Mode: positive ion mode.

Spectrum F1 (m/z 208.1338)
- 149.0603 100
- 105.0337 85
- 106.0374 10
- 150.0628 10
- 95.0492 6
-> Precursor loses C3H9N to 149.0603. [M]+ of C12H18NO2; best candidate, uncertain: Benzoylcholine, C[N+](C)(C)CCOC(=O)c1ccccc1. Estimated probability 0.67. Eluted at 101 s.
Ranked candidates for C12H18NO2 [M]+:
67% Benzoylcholine, C[N+](C)(C)CCOC(=O)c1ccccc1
33% none of these

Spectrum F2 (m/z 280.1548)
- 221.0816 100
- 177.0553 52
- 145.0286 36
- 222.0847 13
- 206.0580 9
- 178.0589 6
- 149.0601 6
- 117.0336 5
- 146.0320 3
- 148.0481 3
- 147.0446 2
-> Precursor loses C3H9N to 221.0816. Likely Feruloylcholine, COc1cc(C=CC(=O)OCC[N+](C)(C)C)ccc1O (C15H22NO4, [M]+). Class: Cinnamic acids and derivatives. Estimated probability 0.77. Eluted at 170 s.
Ranked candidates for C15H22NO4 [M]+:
77% Feruloylcholine, COc1cc(C=CC(=O)OCC[N+](C)(C)C)ccc1O
5% COc1ccc(C=CC(=O)OCC[N+](C)(C)C)cc1O
18% none of these

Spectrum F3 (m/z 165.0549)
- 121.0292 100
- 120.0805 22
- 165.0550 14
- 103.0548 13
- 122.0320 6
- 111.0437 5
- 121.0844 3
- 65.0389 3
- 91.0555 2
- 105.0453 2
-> By mass alone: 103.0548 C8H7+. Ranked ion formulas (unconfirmed): C9H9O3+, score 0.91. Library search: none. Eluted at 45 s.

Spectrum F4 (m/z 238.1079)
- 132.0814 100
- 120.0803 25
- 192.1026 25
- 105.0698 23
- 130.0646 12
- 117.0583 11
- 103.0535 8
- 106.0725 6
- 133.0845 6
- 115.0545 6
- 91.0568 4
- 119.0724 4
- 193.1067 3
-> Precursor loses CH2O2 to 192.1026. Tentatively 2-[(2-methoxyacetyl)amino]-3-phenylpropanoic acid, COCC(=O)NC(Cc1ccccc1)C(=O)O or a related isomer (C12H15NO4, [M+H]+). Estimated probability 0.51. Eluted at 70 s.
Ranked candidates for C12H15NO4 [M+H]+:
34% 2-[(2-methoxyacetyl)amino]-3-phenylpropanoic acid, COCC(=O)NC(Cc1ccccc1)C(=O)O
5% N-lactoyl-phenylalanine, CC(O)C(=O)NC(Cc1ccccc1)C(=O)O
61% none of these

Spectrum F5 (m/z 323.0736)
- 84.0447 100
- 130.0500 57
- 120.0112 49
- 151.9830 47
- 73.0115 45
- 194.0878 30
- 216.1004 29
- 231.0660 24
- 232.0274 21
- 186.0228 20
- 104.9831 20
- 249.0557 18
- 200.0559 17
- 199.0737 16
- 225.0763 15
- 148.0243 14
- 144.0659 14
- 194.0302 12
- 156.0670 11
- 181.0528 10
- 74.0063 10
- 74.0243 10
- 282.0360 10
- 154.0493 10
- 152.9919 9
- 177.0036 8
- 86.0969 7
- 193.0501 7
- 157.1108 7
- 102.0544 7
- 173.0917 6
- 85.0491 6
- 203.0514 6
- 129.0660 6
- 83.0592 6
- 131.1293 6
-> Precursor loses C5H7NO3 to 194.0302. [M+H]+ of C11H18N2O5S2; best candidate, uncertain: gamma-glutamyl-S-allylmercaptocysteine, C=CCSSCC(NC(=O)CCC(N)C(=O)O)C(=O)O. Estimated probability 0.65. Eluted at 167 s.
Ranked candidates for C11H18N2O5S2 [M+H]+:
65% gamma-glutamyl-S-allylmercaptocysteine, C=CCSSCC(NC(=O)CCC(N)C(=O)O)C(=O)O
35% none of these

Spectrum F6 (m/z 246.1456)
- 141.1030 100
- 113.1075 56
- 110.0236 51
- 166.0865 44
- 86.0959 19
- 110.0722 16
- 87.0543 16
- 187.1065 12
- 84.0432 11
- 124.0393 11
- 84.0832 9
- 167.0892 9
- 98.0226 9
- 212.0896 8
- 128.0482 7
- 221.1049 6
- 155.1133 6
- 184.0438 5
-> Tentatively Asn-Leu, CC(C)CC(NC(=O)C(N)CC(N)=O)C(=O)O or a related isomer (C10H19N3O4, [M+H]+). Estimated probability 0.64. Eluted at 43 s.
Ranked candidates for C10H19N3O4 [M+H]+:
64% Asn-Leu, CC(C)CC(NC(=O)C(N)CC(N)=O)C(=O)O
4% Asparaginyl-Isoleucine, CCC(C)C(NC(=O)C(N)CC(N)=O)C(=O)O
32% none of these

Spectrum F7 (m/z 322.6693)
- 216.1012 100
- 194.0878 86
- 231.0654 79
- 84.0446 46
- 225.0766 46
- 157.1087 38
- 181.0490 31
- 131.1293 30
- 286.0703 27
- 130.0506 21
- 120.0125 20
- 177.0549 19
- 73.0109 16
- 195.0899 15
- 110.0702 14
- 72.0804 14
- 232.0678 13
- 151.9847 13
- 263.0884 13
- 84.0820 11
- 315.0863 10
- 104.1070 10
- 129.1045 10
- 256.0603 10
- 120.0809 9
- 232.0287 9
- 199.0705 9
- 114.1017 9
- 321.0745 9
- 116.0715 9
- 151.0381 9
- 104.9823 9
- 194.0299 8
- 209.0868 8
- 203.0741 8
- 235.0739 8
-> By mass alone: 120.0809 C8H10N+, 116.0715 C5H10NO2+, 104.1070 C5H14NO+, 84.0446 C4H6NO+, 72.0804 C4H10N+. Possible markers: 84.0446 (glutamate or glutamine fragment). No confident formula. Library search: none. Eluted at 168 s.

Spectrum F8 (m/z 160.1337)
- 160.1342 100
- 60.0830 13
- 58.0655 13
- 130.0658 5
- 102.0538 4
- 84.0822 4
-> Ion formula C8H18NO2+; adduct and structure open. Eluted at 21 s.

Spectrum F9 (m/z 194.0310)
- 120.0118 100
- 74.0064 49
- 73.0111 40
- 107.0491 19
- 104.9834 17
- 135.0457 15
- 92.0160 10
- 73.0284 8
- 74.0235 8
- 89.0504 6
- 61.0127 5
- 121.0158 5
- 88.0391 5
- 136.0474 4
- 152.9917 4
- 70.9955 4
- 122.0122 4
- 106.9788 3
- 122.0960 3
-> [M+H]+ of C6H11NO2S2; best candidate, uncertain: s-allylmercaptocysteine, C=CCSSCC(N)C(=O)O. Estimated probability 0.53. Eluted at 48 s.
Ranked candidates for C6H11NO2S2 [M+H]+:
53% s-allylmercaptocysteine, C=CCSSCC(N)C(=O)O
4% C=C(C)SSCC(N)C(=O)O (in silico)
3% C=CCSSNC(C)C(=O)O (in silico)
40% none of these

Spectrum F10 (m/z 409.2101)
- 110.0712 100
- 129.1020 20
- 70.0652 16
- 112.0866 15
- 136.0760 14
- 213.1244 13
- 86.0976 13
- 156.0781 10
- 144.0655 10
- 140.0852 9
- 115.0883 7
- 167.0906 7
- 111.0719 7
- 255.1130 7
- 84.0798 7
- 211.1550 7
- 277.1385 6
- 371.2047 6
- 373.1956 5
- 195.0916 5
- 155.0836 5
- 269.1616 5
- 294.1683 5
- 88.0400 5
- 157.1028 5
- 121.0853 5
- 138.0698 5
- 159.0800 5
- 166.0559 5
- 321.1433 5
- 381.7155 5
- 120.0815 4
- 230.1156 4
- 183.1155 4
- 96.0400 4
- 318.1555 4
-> By mass alone: 144.0655 C6H10NO3+, 136.0760 C8H10NO+, 112.0866 C5H10N3+, 110.0712 C5H8N3+, 70.0652 C4H8N+. Possible markers: 110.0712 (histidine immonium), 70.0652 (proline immonium). No confident formula. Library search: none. Eluted at 161 s.

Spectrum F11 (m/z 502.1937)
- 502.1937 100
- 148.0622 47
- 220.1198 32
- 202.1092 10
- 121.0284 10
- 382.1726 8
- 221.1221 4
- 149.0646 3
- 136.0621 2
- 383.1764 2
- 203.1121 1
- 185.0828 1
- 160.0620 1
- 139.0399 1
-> Tentative composition C23H28N5O8+. Estimated probability 0.51. Eluted at 167 s.

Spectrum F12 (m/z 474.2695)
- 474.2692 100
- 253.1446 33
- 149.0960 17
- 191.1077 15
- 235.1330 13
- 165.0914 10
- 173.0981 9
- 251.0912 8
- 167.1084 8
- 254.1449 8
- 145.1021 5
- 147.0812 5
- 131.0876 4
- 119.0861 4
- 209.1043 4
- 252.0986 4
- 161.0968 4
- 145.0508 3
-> By mass alone: 145.1021 C11H13+, 119.0861 C9H11+. No confident formula. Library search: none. Eluted at 145 s.

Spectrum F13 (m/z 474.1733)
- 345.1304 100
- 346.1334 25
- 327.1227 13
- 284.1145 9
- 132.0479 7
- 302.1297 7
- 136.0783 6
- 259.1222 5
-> Precursor loses C5H7NO3 to 345.1304. Likely Folinic acid, Nc1nc(=O)c2c([nH]1)NCC(CNc1ccc(C(=O)NC(CCC(=O)O)C(=O)O)cc1)N2C=O (C20H23N7O7, [M+H]+). Estimated probability 0.74. Eluted at 71 s.
Ranked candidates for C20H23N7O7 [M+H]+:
74% Folinic acid, Nc1nc(=O)c2c([nH]1)NCC(CNc1ccc(C(=O)NC(CCC(=O)O)C(=O)O)cc1)N2C=O
5% CN1C(=O)c2nc(N)nc(=O)n2CC1CNc1ccc(C(=O)NC(CCC(=O)O)C(=O)O)cc1
3% 10-Formyltetrahydrofolate, Nc1nc2c(c(=O)[nH]1)NC(CN(C=O)c1ccc(C(=O)NC(CCC(=O)O)C(=O)O)cc1)CN2
18% none of these

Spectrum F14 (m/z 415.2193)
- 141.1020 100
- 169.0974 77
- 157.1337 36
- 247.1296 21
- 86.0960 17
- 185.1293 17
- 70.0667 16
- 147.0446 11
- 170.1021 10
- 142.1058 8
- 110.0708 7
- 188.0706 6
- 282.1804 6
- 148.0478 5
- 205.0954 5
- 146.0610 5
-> Tentative composition C18H31N4O7+. Estimated probability 0.76. Eluted at 68 s.
Ranked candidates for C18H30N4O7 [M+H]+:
8% CCC(C)C(NC(=O)C(C)NC(=O)C1CCCN1)C(=O)NC(CC(=O)O)C(=O)O (in silico)
5% CC(C)CC(NC(=O)C(C)NC(=O)C1CCCN1)C(=O)NC(CC(=O)O)C(=O)O (in silico)
87% none of these

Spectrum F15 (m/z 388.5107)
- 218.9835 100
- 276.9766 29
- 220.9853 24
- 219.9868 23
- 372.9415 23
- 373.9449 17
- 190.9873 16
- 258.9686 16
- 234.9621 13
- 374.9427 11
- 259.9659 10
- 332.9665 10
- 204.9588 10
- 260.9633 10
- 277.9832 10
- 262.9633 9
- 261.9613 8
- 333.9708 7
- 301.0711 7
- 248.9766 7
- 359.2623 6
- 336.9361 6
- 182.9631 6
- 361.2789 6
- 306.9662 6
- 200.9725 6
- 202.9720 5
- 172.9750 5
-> Reads as inorganic or metal-containing ion. Estimated probability 0.65. Eluted at 13 s.

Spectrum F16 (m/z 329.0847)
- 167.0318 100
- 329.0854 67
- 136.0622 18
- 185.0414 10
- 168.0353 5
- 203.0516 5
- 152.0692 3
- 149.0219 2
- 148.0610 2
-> Precursor loses C6H10O5 to 167.0318. C12H18NaO9+; most likely C12H18O9 as [M+Na]+. No structure assigned. This scan alone may not settle the call. Estimated probability 0.89. Eluted at 23 s.
Ranked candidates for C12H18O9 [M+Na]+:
5% CC1OC(CO)=C(OC2OC(CO)C(O)C(O)C2O)C1=O
4% Penicitriketo, CC(=O)C1(O)C=C(OC2OC(CO)C(O)C(O)C2O)CO1
3% CC1=C(OC2OC(CO)C(O)C(O)C2O)C(=O)C(O)CO1 (in silico)
88% none of these

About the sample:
Source given for the study: food metagenome
Acquired on: maXis
Preparation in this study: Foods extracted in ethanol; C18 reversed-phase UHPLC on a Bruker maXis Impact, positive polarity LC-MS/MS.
Sample metadata: method: C18 RP-UHPLC, positive mode, maXis Impact; extract: ethanol; material: food; dose: 1x dilution
Project: FOOD Project - Plate 1
Keywords: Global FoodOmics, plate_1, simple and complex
